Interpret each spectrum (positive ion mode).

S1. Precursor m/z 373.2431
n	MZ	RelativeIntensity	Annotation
1	101.077	508
2	116.075	673
3	120.084	1624
4	129.068	2026
5	132.087	583
6	132.104	1743
7	141.066	692	C6H9N2O2+
8	143.121	1285
9	152.109	991
10	157.136	1688
11	166.089	578
12	169.136	1404	C9H17N2O+
13	170.125	851
14	171.115	772	C8H15N2O2+
15	180.068	897
16	187.089	637	C11H11N2O+
17	188.071	2571	C11H10NO2+
18	189.130	802	C13H17O+
19	196.145	9116	C10H18N3O+
20	197.130	10000	C10H17N2O2+
21	198.079	1693	C12H10N2O+•
22	198.132	1678
23	202.102	563
24	205.097	643	C11H13N2O2+
25	207.107	523
26	214.153	2107
27	215.140	3032	C10H19N2O3+
28	224.140	931	C11H18N3O2+
29	225.120	946	C6H17N4O5+
30	242.150	3362	C11H20N3O3+
31	243.137	1425	C11H19N2O4+
32	245.182	563
33	247.938	533
34	260.157	881
35	297.150	513
36	355.239	832
Result: C17H33N4O5+; most likely C17H32N4O5 as [M+H]+. No structure assigned. Estimated probability 0.83. Eluted at 174 s.

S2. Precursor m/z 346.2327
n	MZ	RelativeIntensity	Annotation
1	110.079	583
2	110.098	443	C7H12N+
3	120.082	819	C8H10N+
4	132.106	1681
5	133.107	400
6	136.077	410	C8H10NO+
7	141.065	434
8	142.059	616
9	142.089	1141
10	142.126	3010
11	143.125	939
12	148.077	506	C9H10NO+
13	152.075	549
14	153.106	631
15	154.056	535
16	159.116	467
17	166.063	443
18	175.120	448
19	186.080	2664	C11H10N2O+•
20	187.110	1383	C8H15N2O3+
21	187.146	10000	C9H19N2O2+
22	188.082	944	C10H10N3O+
23	188.147	1305
24	189.092	390
25	197.130	559	C10H17N2O2+
26	199.180	650	C11H23N2O+
27	215.139	1624	C10H19N2O3+
28	231.172	472	C11H23N2O3+
29	233.149	2042	C10H21N2O4+
30	235.122	800
31	245.103	405
32	252.062	486
33	253.127	486
34	279.145	443
35	328.105	438
36	346.229	732
Result: Best ion formula, uncertain: C16H32N3O5+. Estimated probability 0.58. Eluted at 176 s.
Possible structures for C16H31N3O5 [M+H]+ (probability): Thr-Leu-Leu, CC(C)CC(NC(=O)C(CC(C)C)NC(=O)C(N)C(C)O)C(=O)O: 0.14 | Thr-Ile-Ile, CCC(C)C(NC(=O)C(NC(=O)C(N)C(C)O)C(C)CC)C(=O)O: 0.10 | Thr-Leu-Ile, CCC(C)C(NC(=O)C(CC(C)C)NC(=O)C(N)C(C)O)C(=O)O: 0.09 | Thr-Ile-Leu, CCC(C)C(NC(=O)C(N)C(C)O)C(=O)NC(CC(C)C)C(=O)O: 0.08 | none of these: 0.59

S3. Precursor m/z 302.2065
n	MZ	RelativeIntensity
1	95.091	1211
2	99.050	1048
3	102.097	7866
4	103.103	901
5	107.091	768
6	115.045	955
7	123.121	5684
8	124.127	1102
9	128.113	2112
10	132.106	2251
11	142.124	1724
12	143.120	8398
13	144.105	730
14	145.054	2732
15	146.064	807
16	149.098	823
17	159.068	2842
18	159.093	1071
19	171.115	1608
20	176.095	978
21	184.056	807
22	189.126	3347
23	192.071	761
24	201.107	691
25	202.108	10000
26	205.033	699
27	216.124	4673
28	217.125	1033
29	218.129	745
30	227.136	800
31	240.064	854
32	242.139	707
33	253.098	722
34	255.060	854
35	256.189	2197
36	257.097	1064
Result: Composition C14H28N3O4+; not identified further. A better scan would help confirm this. Eluted at 176 s.

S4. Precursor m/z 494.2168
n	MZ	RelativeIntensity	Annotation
1	116.076	1465
2	120.083	2869
3	129.106	1172
4	130.061	1057	C4H8N3O2+
5	133.051	1305	C5H9O4+
6	133.103	1475	C10H13+
7	136.081	1803	C5H14NOS+
8	144.105	5762
9	151.116	1527
10	162.025	5317	C8H6N2S+•
11	164.074	1110	C6H14NO2S+
12	166.092	844
13	169.124	1243	C10H17O2+
14	192.110	861
15	199.076	1021
16	200.093	950	C9H14NO4+
17	201.125	2424	C9H17N2O3+
18	206.041	968	C5H8N3O6+
19	211.149	1021	C16H19+
20	213.124	10000	C10H17N2O3+
21	215.139	1296	C10H19N2O3+
22	227.112	1208
23	235.074	888	C11H11N2O4+
24	239.089	3250
25	245.062	1119
26	245.122	1998	C12H21O3S+
27	246.131	861	C15H20NS+
28	247.108	880	C13H15N2O3+
29	249.124	1794	C13H17N2O3+
30	251.145	1288
31	257.189	844	C13H25N2O3+
32	262.120	2150	C13H16N3O3+
33	263.099	1305
34	268.115	1013
35	348.151	888	C15H26NO6S+
36	353.130	906	C14H25O8S+
Result: Best ion formula, uncertain: C20H36N3O9S+. A better scan would help confirm this. Estimated probability 0.78. Eluted at 176 s.

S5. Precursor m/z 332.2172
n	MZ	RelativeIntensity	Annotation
1	112.115	578
2	116.079	381
3	116.119	448	C5H14N3+
4	120.087	557
5	124.041	289
6	127.091	293
7	128.113	1569
8	130.045	293
9	130.072	1019
10	132.049	529
11	132.106	1093
12	141.056	293
13	157.077	1534	C10H9N2+
14	158.062	1238	C10H8NO+
15	158.084	465
16	164.118	377
17	166.061	772
18	169.135	310
19	173.129	10000	C8H17N2O2+
20	174.127	413	C12H16N+
21	175.088	1559	C10H11N2O+
22	176.082	367
23	184.169	314
24	189.085	286
25	192.065	307
26	199.190	360
27	201.122	455
28	203.061	338
29	203.083	324
30	204.032	286
31	213.059	335
32	213.122	303
33	219.131	948
34	237.135	314
35	269.061	289
36	316.163	479
Result: C15H30N3O5+; most likely C15H29N3O5 as [M+H]+. No structure assigned. Estimated probability 0.80. Eluted at 177 s.
Possible structures for C15H29N3O5 [M+H]+ (probability): Ser-Leu-Leu, CC(C)CC(NC(=O)C(CC(C)C)NC(=O)C(N)CO)C(=O)O: 0.20 | Thr-Val-Leu, CC(C)CC(NC(=O)C(NC(=O)C(N)C(C)O)C(C)C)C(=O)O: 0.14 | Ser-Ile-Ile, CCC(C)C(NC(=O)C(NC(=O)C(N)CO)C(C)CC)C(=O)O: 0.09 | Ser-Ile-Leu, CCC(C)C(NC(=O)C(N)CO)C(=O)NC(CC(C)C)C(=O)O: 0.05 | Ser-Leu-Ile, CCC(C)C(NC(=O)C(CC(C)C)NC(=O)C(N)CO)C(=O)O: 0.05 | none of these: 0.47

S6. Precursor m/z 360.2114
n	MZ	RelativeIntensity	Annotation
1	110.104	468
2	113.110	684
3	116.075	424
4	120.084	368
5	127.087	503	C6H11N2O+
6	130.065	559	C9H8N+
7	132.107	2048
8	141.104	1552
9	142.087	642	C7H12NO2+
10	143.121	722
11	152.075	344
12	155.120	875
13	156.074	399
14	156.103	2766	C8H14NO2+
15	157.107	451
16	159.095	597
17	166.090	569
18	168.075	548
19	170.060	667	C11H8NO+
20	171.117	458	C13H15+
21	183.115	2218	C9H15N2O2+
22	184.092	323
23	186.127	458
24	187.109	858	C8H15N2O3+
25	200.139	510	C9H18N3O2+
26	201.125	10000	C9H17N2O3+
27	202.125	1274
28	203.129	472
29	212.094	778	C10H14NO4+
30	213.120	1256
31	215.148	410
32	229.117	417
33	231.137	340
34	249.114	333
35	288.077	351
36	343.112	354
Result: C16H30N3O6+; most likely C16H29N3O6 as [M+H]+. No structure assigned. Estimated probability 0.71. Eluted at 178 s.

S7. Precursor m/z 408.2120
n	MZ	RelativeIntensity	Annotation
1	102.061	882
2	103.061	588
3	120.085	3015
4	129.069	1389
5	131.124	568
6	132.105	534
7	141.069	591	C11H9+
8	144.106	785
9	154.019	494
10	158.117	625
11	164.040	1016
12	165.025	498
13	166.053	1385	C11H6N2+•
14	166.087	1924	C9H12NO2+
15	167.092	481
16	170.122	548
17	177.043	514
18	178.051	2612	C9H8NO3+
19	186.095	638
20	193.057	551
21	197.130	1606	C10H17N2O2+
22	204.031	745	C10H6NO4+
23	214.089	721	C13H12NO2+
24	215.140	3792	C10H19N2O3+
25	222.045	705
26	224.098	471
27	230.127	935
28	231.110	1182
29	232.097	10000	C13H14NO3+
30	233.102	1449
31	234.111	2428
32	249.122	1035
33	276.134	1223	C14H18N3O3+
34	278.159	488
35	304.092	692
36	333.077	501
Result: [M+H]+ of C20H29N3O6; probably CCC(C)C(NC(=O)CCC(N)C(=O)O)C(=O)NC(Cc1ccccc1)C(=O)O or a near isomer. Estimated probability 0.82. Eluted at 183 s.

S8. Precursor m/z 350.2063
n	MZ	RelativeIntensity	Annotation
1	95.091	969
2	110.102	757
3	120.085	2529
4	123.122	2339
5	140.149	757
6	145.051	2664	C6H9O4+
7	146.098	1030	C10H12N+
8	147.105	825
9	157.138	8242
10	159.070	1256
11	164.037	1355
12	166.089	5527
13	167.094	1022
14	176.092	908	C7H14NO4+
15	177.096	719
16	185.129	2438	C9H17N2O2+
17	188.068	817	C6H10N3O4+
18	190.049	2188	C10H8NO3+
19	191.120	2324	C11H15N2O+
20	191.144	916	C13H19O+
21	192.066	1870	C10H10NO3+
22	199.112	795	C14H15O+
23	202.109	10000	C9H16NO4+
24	203.112	1832
25	213.127	734
26	216.123	4836	C10H18NO4+
27	217.128	1499
28	222.039	1688
29	234.116	810
30	237.123	3506	C12H17N2O3+
31	245.149	1204	C11H21N2O4+
32	271.164	765
33	278.100	2173
34	285.061	772
35	291.158	1151	C15H21N3O3+•
36	324.216	1885
Result: C18H28N3O4+; most likely C18H27N3O4 as [M+H]+. No structure assigned. A better scan would help confirm this. Estimated probability 0.77. Eluted at 187 s.

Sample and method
Organism: Trachymyrmex septentrionalis fungus garden with Trichoderma
Instrument: impact
Treatment: Trichoderma sp. JKS1921
Material: fungus garden
Extract: dichloromethane-methanol 2:1
Study: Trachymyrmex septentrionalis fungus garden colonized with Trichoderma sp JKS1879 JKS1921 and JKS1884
